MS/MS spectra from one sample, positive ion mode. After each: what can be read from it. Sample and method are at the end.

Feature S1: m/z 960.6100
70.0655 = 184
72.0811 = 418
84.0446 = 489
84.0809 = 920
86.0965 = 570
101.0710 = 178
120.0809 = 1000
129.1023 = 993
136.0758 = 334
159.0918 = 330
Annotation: Fragments with one fitting formula: 159.0918 C10H11N2+, 136.0758 C8H10NO+, 129.1023 C6H13N2O+, 120.0809 C8H10N+, 86.0965 C5H12N+, 84.0809 C5H10N+, 84.0446 C4H6NO+, 72.0811 C4H10N+. Possible markers: 159.0918 (tryptophan immonium), 136.0758 (tyrosine immonium), 120.0809 (phenylalanine immonium). Observed at 4.0 min.

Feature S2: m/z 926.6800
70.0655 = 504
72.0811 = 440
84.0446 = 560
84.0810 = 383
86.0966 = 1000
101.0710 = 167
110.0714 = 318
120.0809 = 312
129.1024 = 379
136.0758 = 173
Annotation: Fragments with one fitting formula: 129.1024 C6H13N2O+, 120.0809 C8H10N+, 110.0714 C5H8N3+, 86.0966 C5H12N+, 84.0810 C5H10N+, 84.0446 C4H6NO+, 72.0811 C4H10N+, 70.0655 C4H8N+. Possible markers: 120.0809 (phenylalanine immonium), 110.0714 (histidine immonium), 86.0966 (leucine or isoleucine immonium). Observed at 4.9 min.

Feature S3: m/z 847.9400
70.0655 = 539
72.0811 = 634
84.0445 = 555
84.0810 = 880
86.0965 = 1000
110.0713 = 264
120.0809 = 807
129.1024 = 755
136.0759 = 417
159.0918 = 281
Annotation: Fragments with one fitting formula: 136.0759 C8H10NO+, 129.1024 C6H13N2O+, 120.0809 C8H10N+, 86.0965 C5H12N+, 84.0810 C5H10N+, 84.0445 C4H6NO+, 72.0811 C4H10N+, 70.0655 C4H8N+. Possible markers: 136.0759 (tyrosine immonium), 120.0809 (phenylalanine immonium), 86.0965 (leucine or isoleucine immonium). Observed at 4.1 min.

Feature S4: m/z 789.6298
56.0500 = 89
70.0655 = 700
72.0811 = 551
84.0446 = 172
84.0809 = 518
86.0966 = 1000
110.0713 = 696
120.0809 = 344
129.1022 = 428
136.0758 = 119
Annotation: Fragments with one fitting formula: 129.1022 C6H13N2O+, 120.0809 C8H10N+, 110.0713 C5H8N3+, 86.0966 C5H12N+, 84.0809 C5H10N+, 84.0446 C4H6NO+, 72.0811 C4H10N+, 70.0655 C4H8N+. Possible markers: 120.0809 (phenylalanine immonium), 110.0713 (histidine immonium), 86.0966 (leucine or isoleucine immonium). Observed at 4.5 min.

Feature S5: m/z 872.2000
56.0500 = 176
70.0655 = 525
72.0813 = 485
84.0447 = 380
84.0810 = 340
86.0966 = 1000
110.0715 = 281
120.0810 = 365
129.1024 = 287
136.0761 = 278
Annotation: Fragments with one fitting formula: 129.1024 C6H13N2O+, 120.0810 C8H10N+, 110.0715 C5H8N3+, 86.0966 C5H12N+, 84.0810 C5H10N+, 84.0447 C4H6NO+, 72.0813 C4H10N+, 70.0655 C4H8N+. Possible markers: 120.0810 (phenylalanine immonium), 110.0715 (histidine immonium), 86.0966 (leucine or isoleucine immonium). Observed at 5.6 min.

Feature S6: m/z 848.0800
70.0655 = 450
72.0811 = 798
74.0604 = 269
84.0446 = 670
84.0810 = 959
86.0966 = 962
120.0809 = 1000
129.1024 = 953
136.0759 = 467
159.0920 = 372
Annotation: Fragments with one fitting formula: 136.0759 C8H10NO+, 129.1024 C6H13N2O+, 120.0809 C8H10N+, 86.0966 C5H12N+, 84.0810 C5H10N+, 84.0446 C4H6NO+, 72.0811 C4H10N+, 70.0655 C4H8N+. Possible markers: 136.0759 (tyrosine immonium), 120.0809 (phenylalanine immonium), 86.0966 (leucine or isoleucine immonium). Observed at 4.1 min.

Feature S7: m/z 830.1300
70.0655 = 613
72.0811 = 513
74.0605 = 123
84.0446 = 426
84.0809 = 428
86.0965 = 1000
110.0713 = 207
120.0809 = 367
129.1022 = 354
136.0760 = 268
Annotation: Fragments with one fitting formula: 136.0760 C8H10NO+, 129.1022 C6H13N2O+, 120.0809 C8H10N+, 86.0965 C5H12N+, 84.0809 C5H10N+, 84.0446 C4H6NO+, 72.0811 C4H10N+, 70.0655 C4H8N+. Possible markers: 136.0760 (tyrosine immonium), 120.0809 (phenylalanine immonium), 86.0965 (leucine or isoleucine immonium). Observed at 5.0 min.

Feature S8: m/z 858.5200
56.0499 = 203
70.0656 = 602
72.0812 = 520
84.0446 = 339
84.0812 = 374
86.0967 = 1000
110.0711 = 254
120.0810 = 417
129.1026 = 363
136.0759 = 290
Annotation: Fragments with one fitting formula: 136.0759 C8H10NO+, 129.1026 C6H13N2O+, 120.0810 C8H10N+, 86.0967 C5H12N+, 84.0812 C5H10N+, 84.0446 C4H6NO+, 72.0812 C4H10N+, 70.0656 C4H8N+. Possible markers: 136.0759 (tyrosine immonium), 120.0810 (phenylalanine immonium), 86.0967 (leucine or isoleucine immonium). Observed at 5.7 min.

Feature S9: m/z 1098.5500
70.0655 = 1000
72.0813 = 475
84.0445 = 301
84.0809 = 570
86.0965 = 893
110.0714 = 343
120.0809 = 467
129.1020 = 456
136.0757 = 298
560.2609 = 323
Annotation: Fragments with one fitting formula: 136.0757 C8H10NO+, 120.0809 C8H10N+, 110.0714 C5H8N3+, 86.0965 C5H12N+, 84.0809 C5H10N+, 84.0445 C4H6NO+, 72.0813 C4H10N+, 70.0655 C4H8N+. Possible markers: 136.0757 (tyrosine immonium), 120.0809 (phenylalanine immonium), 110.0714 (histidine immonium). Observed at 4.4 min.

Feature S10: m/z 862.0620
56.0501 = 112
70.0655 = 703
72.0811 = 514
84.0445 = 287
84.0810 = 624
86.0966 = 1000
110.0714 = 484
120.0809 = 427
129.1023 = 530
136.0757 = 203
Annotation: Fragments with one fitting formula: 129.1023 C6H13N2O+, 120.0809 C8H10N+, 110.0714 C5H8N3+, 86.0966 C5H12N+, 84.0810 C5H10N+, 84.0445 C4H6NO+, 72.0811 C4H10N+, 70.0655 C4H8N+. Possible markers: 120.0809 (phenylalanine immonium), 110.0714 (histidine immonium), 86.0966 (leucine or isoleucine immonium). Observed at 4.5 min.

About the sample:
Sample origin: Mus musculus
Acquired on: Q Exactive
Study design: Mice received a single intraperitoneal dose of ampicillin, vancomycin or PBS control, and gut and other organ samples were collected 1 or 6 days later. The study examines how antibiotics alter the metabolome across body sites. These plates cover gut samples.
Material: ileum
Extract: methanol-water (1:1)
Method: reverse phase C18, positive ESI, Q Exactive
Project: ABX 3D Mouse Plates 1-16
Tags: 3DMouse
